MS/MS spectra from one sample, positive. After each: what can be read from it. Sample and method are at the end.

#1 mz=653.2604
strong (>30%): 653.260 [C36H37N4O8+ (precursor)] 621.237 [C35H33N4O7+ (CH4O lost)] 603.223 [C35H31N4O6+ (CH6O2 lost)]
medium (5-30%): 594.248 635.245 519.203 517.223 489.188 535.235
weak (<5%): 501.191 503.207 507.239 625.260 515.207 621.148 475.214 178.050 [C9H8NO3+] 529.186 [C31H29O8+] 162.951 246.913 155.014 260.092 [C14H14NO4+]
ID: Best ion formula, uncertain: C36H37N4O8+. Confidence 0.81. CE 27.5.

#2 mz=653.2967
strong (>30%): 653.297 [C37H41N4O7+ (precursor)] 551.265 [C33H35N4O4+] 579.260 [C34H35N4O5+ (C3H6O2 lost)]
medium (5-30%): 492.215 [C27H30N3O6+] 523.271 535.271 477.229
weak (<5%): 475.215 519.239 594.280 503.243 [C31H35O6+] 464.218 [C26H30N3O5+] 533.256 [C33H33N4O3+] 463.212 436.224 [C25H30N3O4+] 521.217 561.252 501.228 507.272
ID: Best ion formula, uncertain: C37H41N4O7+. Confidence 0.68. CE 27.5.
Chance of each structure for C37H40N4O7 [M+H]+: C=Cc1c2[nH]c(c1C)C=C1N=C(C(=C(O)C(=O)OC)C3=NC(=CC4=NC(=C2)C(C)=C4CC)C(C)=C3C(=O)OC)C(CCC(=O)OC)C1C (12%); C=Cc1c(C)c2cc3nc(c4c5nc(cc6[nH]c(cc1[nH]2)c(C)c6CC)C(C)=C5C(=O)OC4(OC)C(=O)OC)C(CCC(=O)OC)C3C (7%); C=CC1=C(C)C2=NC1=CC1=NC(=C(CC)C1=CO)C=C1N=C(C(CC(=O)OC)=C3NC(=C2)C(C)C3CCC(=O)OC)C(C(=O)OC)=C1C (5%); something else (76%)

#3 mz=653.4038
strong (>30%): 97.029 [C5H5O2+]
medium (5-30%): 139.039 [C7H7O3+] 653.405 [C39H57O8+ (precursor)] 217.071 [C9H13O6+] 419.331 [C30H43O+] 69.034 [C4H5O+] 157.049 [C7H9O4+] 109.102 [C8H13+] 338.267 199.060 [C9H11O5+]
weak (<5%): 185.132 95.086 107.086 159.117 123.117 169.102 183.117
ID: Best ion formula, uncertain: C39H57O8+. Confidence 0.84. CE 27.5.

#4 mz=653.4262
strong (>30%): 455.352 [C30H47O3+] 437.341 109.102 [C8H13+] 315.086 [C17H15O6+] 127.112 [C8H15O+] 95.086 [C7H11+]
medium (5-30%): 123.117 [C9H15+] 121.101 [C9H13+] 119.086 [C9H11+] 419.331 107.086 [C8H11+] 147.117 [C11H15+] 173.133 [C13H17+] 135.117 [C10H15+] 81.071 [C6H9+] 133.101 [C10H13+] 145.101 [C11H13+] 71.050 [C4H7O+] 159.117 [C12H15+] 85.029 [C4H5O2+] 473.361 141.128 [C9H17O+] 69.071 [C5H9+] 149.133 [C11H17+] 93.070 [C7H9+] 201.128 [C14H17O+] 161.133 [C12H17+] 105.070 [C8H9+] 185.133 [C14H17+] 215.143 [C15H19O+] 67.055 [C5H7+] 183.117 [C14H15+] 171.117 [C13H15+]
weak (<5%): 617.406 [C36H57O8+ (2 H2O lost)] 97.102 [C7H13+] 197.133 [C15H17+]
ID: Ion C36H61O10+, likely [M+H]+ of C36H60O10; structure open. Confidence 0.88. CE 27.5.

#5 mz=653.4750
strong (>30%): 653.475 [C39H66NaO6+ (precursor)]
medium (5-30%): 317.209 [C18H30NaO3+]
weak (<5%): 81.071 [C6H9+] 95.086 [C7H11+] 67.055 [C5H7+] 373.236 [C21H34NaO4+] 69.071 [C5H9+] 109.102 [C8H13+] 83.086 [C6H11+] 91.055 [C7H7+] 337.274 [C21H37O3+] 93.070 [C7H9+] 55.055 [C4H7+] 97.102 [C7H13+] 107.086 [C8H11+] 193.799
ID: Best ion formula, uncertain: C39H66NaO6+. CE 27.5.

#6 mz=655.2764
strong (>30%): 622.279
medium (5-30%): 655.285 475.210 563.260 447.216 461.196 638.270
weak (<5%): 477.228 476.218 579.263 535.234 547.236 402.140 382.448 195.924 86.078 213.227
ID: Best ion formula, uncertain: C36H39N4O8+. CE 27.5.

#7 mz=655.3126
strong (>30%): 655.312 [C37H43N4O7+ (precursor)]
medium (5-30%): 549.250 [C33H33N4O4+] 609.271 [C35H37N4O6+ (C2H6O lost)] 595.293 [C35H39N4O5+ (C2H4O2 lost)] 521.256 581.280 [C36H39NO6+•] 563.266 [C34H35N4O4+ (C3H8O3 lost)]
weak (<5%): 435.217 [C27H31O5+] 508.249 [C33H34NO4+] 477.229 509.255 [C31H33N4O3+] 434.210 623.287 [C36H39N4O6+ (CH4O lost)] 463.212 [C28H31O6+] 433.202 495.242 553.247 [C32H33N4O5+] 549.330 607.294 479.243 535.273 591.270 117.039 151.855 462.205 385.868 394.479
ID: Best ion formula, uncertain: C37H43N4O7+. Confidence 0.51. CE 27.5.

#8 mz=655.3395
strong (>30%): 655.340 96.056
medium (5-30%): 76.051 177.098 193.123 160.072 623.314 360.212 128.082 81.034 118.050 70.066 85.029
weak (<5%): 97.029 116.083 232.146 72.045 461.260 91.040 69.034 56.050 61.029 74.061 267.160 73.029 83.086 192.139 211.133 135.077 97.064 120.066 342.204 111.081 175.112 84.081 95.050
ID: Neutral losses: CH4O to 623.314. Fragments with one fitting formula: 128.082 C5H10N3O+, 120.066 C4H10NO3+, 118.050 C4H8NO3+, 111.081 C7H11O+, 97.029 C5H5O2+, 96.056 C4H6N3+, 95.050 C6H7O+, 91.040 C3H7O3+, 84.081 C5H10N+, 81.034 C5H5O+, 69.034 C4H5O+. CE 27.5.

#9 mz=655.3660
strong (>30%): 655.365 [C32H56NaO12+ (precursor)]
weak (<5%): 103.039 [C4H7O3+] 331.262 [C20H36NaO2+] 347.096 [C12H20NaO10+] 81.071 [C6H9+] 185.042 [C6H10NaO5+] 109.029 [C6H5O2+] 85.029 [C4H5O2+] 95.086 [C7H11+] 133.101 [C10H13+] 593.366 [C31H54NaO9+ (CH2O3 lost)] 349.268 493.310 571.668 342.409 405.809 218.926 299.007 67.055 [C5H7+]
ID: Best ion formula, uncertain: C32H56NaO12+. Confidence 0.81. CE 27.5.
Chance of each structure for C32H56O12 [M+Na]+: CCCC1CCCCCCC=CCCCCCCCC(=O)OCC2OC(OC3C(O1)OC(CO)C(O)C3O)C(O)C(O)C2O (14%); COC(CC(OC(C)=O)C(C)C(CCOC(C)=O)OC)C(C)CCC(OC(C)=O)C(C)C(OC(C)=O)C(C)CCOC(C)=O (6%); something else (80%)

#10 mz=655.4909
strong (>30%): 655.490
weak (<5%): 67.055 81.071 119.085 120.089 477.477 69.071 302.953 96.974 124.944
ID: Best ion formula, uncertain: C39H68NaO6+. CE 27.5.

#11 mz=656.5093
strong (>30%): 95.086 [C7H11+] 81.071 [C6H9+] 67.055 [C5H7+] 313.273 [C19H37O3+] 603.463 [C37H63O6+ (2 H2O + NH3 lost)] 83.086 [C6H11+]
medium (5-30%): 69.071 [C5H9+] 57.071 [C4H9+] 563.280 119.086 [C9H11+] 71.086 [C5H11+] 131.085 [C10H11+] 57.034 [C3H5O+] 93.071 [C7H9+] 153.956 200.102 133.101 [C10H13+] 159.117 [C12H15+] 347.052 177.080 109.065 [C7H9O+]
ID: Ion C37H70NO8+, likely [M+NH4]+ of C37H66O8; structure open. Confidence 0.84. CE 27.5.
Chance of each structure for C37H66O8 [M+NH4]+: 10-Hydroxyasimicin, CCCCCCCCCCC(O)C1CCC(C2CCC(C(O)CCCCC(O)CCCCCC(O)CC3=CC(C)OC3=O)O2)O1 (30%); CCCCCCCCCCC(O)C1CCC(C2CCC(C(O)CCC(O)CCCCCCCC(O)CC3=CC(C)OC3=O)O2)O1 (4%); CCCCCCCCCCC(O)C(O)CCC(O)C1CCC(C2CCC(CCCCCCCC(O)CC3=CC(C)OC3=O)O2)O1 (4%); Gigantecin, CCCCCCCCCCCCC(O)C1CCC(C(O)CCC(O)C2CCC(CCCCCC(O)CC3=CC(C)OC3=O)O2)O1 (3%); something else (59%)

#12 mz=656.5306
strong (>30%): 89.060 656.532 [C34H74NO10+ (precursor)] 639.503 [C34H71O10+ (NH3 lost)] 57.071 [C4H9+] 71.086 [C5H11+]
medium (5-30%): 133.086 85.102 [C6H13+] 177.112 313.309 97.102 [C7H13+]
weak (<5%): 69.071 [C5H9+] 73.066 83.086 87.045 415.252 357.336 221.138 653.180
ID: [M+NH4]+ of C34H70O10; a weak lead is CCCCCCCCCCCCCCCCOCCOCCOCCOCCOCCOCCOCCOCCOCCO or something close to it. Class: Organooxygen compounds. Confidence 0.63. CE 27.5.
Chance of each structure for C34H70O10 [M+NH4]+: CCCCCCCCCCCCCCCCOCCOCCOCCOCCOCCOCCOCCOCCOCCO (63%); something else (37%)

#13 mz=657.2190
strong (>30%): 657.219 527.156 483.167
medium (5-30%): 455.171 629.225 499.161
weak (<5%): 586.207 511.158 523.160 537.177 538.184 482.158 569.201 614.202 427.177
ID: Tentative formulas, best first: C33H37O14+, score 0.48. Neutral losses: CO to 629.225. CE 27.5.

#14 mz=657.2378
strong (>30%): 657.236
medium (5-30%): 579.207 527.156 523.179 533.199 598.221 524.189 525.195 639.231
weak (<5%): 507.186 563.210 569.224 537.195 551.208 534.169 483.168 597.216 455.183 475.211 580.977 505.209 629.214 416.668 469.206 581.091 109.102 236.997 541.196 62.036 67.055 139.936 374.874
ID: Tentative formulas, best first: C32H38FN4O8S+, score 0.50. CE 27.5.

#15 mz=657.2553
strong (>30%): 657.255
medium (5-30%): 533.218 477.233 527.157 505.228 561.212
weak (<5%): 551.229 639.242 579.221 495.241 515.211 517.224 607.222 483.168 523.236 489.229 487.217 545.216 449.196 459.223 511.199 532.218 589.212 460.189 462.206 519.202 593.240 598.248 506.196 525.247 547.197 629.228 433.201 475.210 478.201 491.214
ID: Tentative formulas, best first: C32H38FN4O10+, score 0.49; C34H40F2N2O7P+, score 0.49. Neutral losses: C6H10O4 to 511.199. CE 27.5.

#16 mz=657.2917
strong (>30%): 527.156 [C28H23N4O7+] 483.166 [C27H23N4O5+] 533.210 505.220 [C28H31N3O6+•] 552.234 [C29H34N3O8+] 477.230
medium (5-30%): 455.172 629.227 593.237 579.263 523.234 565.245 [C33H33N4O5+ (C3H8O3 lost)] 607.259 524.240 [C28H34N3O7+] 598.274 495.238 [C29H35O7+] 567.258 [C30H37N3O8+•] 517.223 [C31H33O7+] 611.249 [C34H35N4O7+ (C2H6O lost)] 639.259 [C36H37N3O8+•] 551.249 [C29H35N4O7+] 561.213 [C33H29N4O5+ (C3H12O3 lost)] 503.207 [C30H31O7+] 569.273 487.210 [C25H31N2O8+] 459.217 [C29H31O5+] 506.227 489.227 [C30H33O6+] 547.234 625.265 [C35H37N4O7+ (CH4O lost)] 515.206 [C31H31O7+] 525.247 563.263 499.159 548.241 511.167 [C33H23N2O4+]
ID: Best ion formula, uncertain: C36H41N4O8+. Confidence 0.51. CE 27.5.

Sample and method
Species named by the depositors: Astragalus membranaceus
MS platform: Q Exactive
Study: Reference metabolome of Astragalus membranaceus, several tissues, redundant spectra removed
